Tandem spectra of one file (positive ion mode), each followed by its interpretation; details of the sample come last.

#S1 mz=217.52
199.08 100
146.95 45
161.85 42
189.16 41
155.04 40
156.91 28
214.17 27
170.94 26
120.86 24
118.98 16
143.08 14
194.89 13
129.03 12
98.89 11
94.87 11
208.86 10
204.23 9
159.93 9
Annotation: Likely inorganic or metal-containing ion. (p = 0.65). Elutes at 780 s.

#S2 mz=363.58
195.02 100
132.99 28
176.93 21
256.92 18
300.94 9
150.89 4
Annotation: Likely inorganic or metal-containing ion. (p = 0.65). Elutes at 1224 s.

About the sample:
Mass spectrometer: LTQ Advantage Max spectrometer
Sample metadata: method: LTQ Advantage Max; run type: standard
Title: Cyanobacteria, secondary metabolites
MassIVE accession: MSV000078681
